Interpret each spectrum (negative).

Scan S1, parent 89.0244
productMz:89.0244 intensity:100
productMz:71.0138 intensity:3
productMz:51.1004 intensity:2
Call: C3H5O3-; most likely C3H6O3 as [M-H]-. No structure assigned. This scan alone may not settle the call. RT = 5.5 min CE 57.
Structure candidates for C3H6O3 [M-H]-, most likely first: prop-2-ene-1,1,2-triol, C=C(O)C(O)O: 0.20; 1,1-dihydroxypropan-2-one, CC(=O)C(O)O: 0.11; 1-hydroperoxyprop-2-en-1-ol, C=CC(O)OO: 0.10; Lactic acid, CC(O)C(=O)O: 0.08; Glyceraldehyde, O=CC(O)CO: 0.06; other: 0.45
Fragment ions: m/z 89.0244 precursor; m/z 71.0138 C3H3O2- (loss of H2O)

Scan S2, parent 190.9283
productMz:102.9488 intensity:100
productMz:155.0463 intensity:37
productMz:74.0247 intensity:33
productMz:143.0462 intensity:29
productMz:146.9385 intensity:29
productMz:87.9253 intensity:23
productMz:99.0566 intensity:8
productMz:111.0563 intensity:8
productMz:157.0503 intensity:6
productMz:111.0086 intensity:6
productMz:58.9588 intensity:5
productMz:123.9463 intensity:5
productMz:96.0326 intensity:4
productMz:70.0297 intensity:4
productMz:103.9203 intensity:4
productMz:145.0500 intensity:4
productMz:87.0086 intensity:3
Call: Probably not a sample metabolite as such: iron adduct ion, FeC3H3O6-. The spectrum may be mixed. RT = 5.5 min CE 57.

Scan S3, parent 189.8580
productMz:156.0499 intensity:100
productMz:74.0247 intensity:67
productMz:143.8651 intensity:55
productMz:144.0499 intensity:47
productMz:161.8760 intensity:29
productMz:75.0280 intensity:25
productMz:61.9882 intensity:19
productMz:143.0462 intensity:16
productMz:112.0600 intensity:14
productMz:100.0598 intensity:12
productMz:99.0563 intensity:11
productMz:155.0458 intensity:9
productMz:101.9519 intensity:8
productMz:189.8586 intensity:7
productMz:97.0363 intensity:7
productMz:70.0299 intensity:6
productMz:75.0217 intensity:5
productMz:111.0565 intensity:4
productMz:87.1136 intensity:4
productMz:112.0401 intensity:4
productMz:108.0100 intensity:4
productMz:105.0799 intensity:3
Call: No annotation. The spectrum may be mixed. RT = 5.5 min CE 57.

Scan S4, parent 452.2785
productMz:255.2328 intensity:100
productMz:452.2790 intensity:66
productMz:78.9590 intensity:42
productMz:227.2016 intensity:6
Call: Probably LPE 16:0, C21H44NO7P, as [M-H]-. RT = 5.5 min CE 57.
Fragment ions: m/z 452.2790 precursor; m/z 255.2328 C16H31O2-; m/z 227.2016 C14H27O2-; m/z 78.9590 O3P-

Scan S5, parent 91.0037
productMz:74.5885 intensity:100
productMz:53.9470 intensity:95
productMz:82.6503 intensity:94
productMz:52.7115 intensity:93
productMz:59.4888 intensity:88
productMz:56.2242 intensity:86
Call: Ion formula probably C2H3O4-. This scan alone may not settle the call. Some main peaks are unassigned, so the spectrum may be mixed. RT = 5.5 min CE 57.

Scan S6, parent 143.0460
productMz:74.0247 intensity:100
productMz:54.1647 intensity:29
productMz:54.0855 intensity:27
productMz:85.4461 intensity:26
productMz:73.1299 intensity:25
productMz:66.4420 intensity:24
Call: Composition C5H7N2O3-; not identified further. This scan alone may not settle the call. Some main peaks are unassigned, so the spectrum may be mixed. RT = 5.5 min CE 57.

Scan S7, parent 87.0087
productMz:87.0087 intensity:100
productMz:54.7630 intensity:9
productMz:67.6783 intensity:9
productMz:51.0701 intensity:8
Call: Composition C3H3O3-; not identified further. This scan alone may not settle the call. RT = 5.5 min CE 57.

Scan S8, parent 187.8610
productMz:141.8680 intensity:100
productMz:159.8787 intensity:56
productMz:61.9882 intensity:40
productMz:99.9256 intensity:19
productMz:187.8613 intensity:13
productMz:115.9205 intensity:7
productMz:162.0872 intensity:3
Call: Likely inorganic or metal-containing ion. RT = 5.5 min CE 57.

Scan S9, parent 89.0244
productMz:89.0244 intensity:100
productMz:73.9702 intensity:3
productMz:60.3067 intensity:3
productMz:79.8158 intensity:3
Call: Composition C3H5O3-; not identified further. This scan alone may not settle the call. RT = 5.5 min CE 57.

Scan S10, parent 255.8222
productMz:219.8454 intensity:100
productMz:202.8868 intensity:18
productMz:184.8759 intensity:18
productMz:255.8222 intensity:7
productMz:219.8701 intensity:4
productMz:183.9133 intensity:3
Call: Likely inorganic or metal-containing ion. RT = 5.6 min CE 57.

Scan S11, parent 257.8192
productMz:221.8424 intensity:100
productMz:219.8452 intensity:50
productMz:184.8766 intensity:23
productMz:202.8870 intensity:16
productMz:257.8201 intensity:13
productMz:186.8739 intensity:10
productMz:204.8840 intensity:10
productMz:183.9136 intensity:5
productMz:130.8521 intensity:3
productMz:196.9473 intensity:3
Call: Likely inorganic or metal-containing ion. RT = 5.6 min CE 57.

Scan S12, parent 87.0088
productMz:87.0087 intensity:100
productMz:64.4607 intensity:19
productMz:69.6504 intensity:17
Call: Composition C3H3O3-; not identified further. This scan alone may not settle the call. RT = 5.6 min CE 57.

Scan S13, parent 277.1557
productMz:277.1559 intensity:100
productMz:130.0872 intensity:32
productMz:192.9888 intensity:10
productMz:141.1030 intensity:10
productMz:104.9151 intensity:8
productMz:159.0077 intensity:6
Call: Likely Phenylalanylisoleucine, CCC(C)C(NC(=O)C(N)Cc1ccccc1)C(=O)O or a close isomer (C15H22N2O3, [M-H]-). RT = 5.6 min CE 57.
Structure candidates for C15H22N2O3 [M-H]-, most likely first: Phenylalanylisoleucine, CCC(C)C(NC(=O)C(N)Cc1ccccc1)C(=O)O: 0.39; H-Phe-Leu-OH, CC(C)CC(NC(=O)C(N)Cc1ccccc1)C(=O)O: 0.23; 3-methyl-2-(1-phenylethylcarbamoylamino)pentanoic acid, CCC(C)C(NC(=O)NC(C)c1ccccc1)C(=O)O: 0.03; 3-methyl-2-(2-phenylethylcarbamoylamino)pentanoic acid, CCC(C)C(NC(=O)NCCc1ccccc1)C(=O)O: 0.03; other: 0.32
Fragment ions: m/z 277.1559 precursor; m/z 141.1030 C7H13N2O-; m/z 130.0872 C6H12NO2-

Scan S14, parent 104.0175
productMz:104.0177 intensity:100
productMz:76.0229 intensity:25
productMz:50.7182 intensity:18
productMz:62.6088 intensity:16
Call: Ion formula probably C3H6NOS-. This scan alone may not settle the call. RT = 5.6 min CE 57.

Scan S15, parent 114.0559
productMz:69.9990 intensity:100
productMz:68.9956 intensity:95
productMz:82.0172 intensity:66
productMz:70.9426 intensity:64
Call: Ion formula probably C5H8NO2-. Some main peaks are unassigned, so the spectrum may be mixed. RT = 5.6 min CE 57.

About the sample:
Organism or sample type: Homo sapiens
Acquired on: Thermo Q Exactive HF hybrid Orbitrap
Treatment: mock infection (DMEM only)
Time: 4 days
Material: A549 cells
Strain: A549
Run details: genotype: Human
Project: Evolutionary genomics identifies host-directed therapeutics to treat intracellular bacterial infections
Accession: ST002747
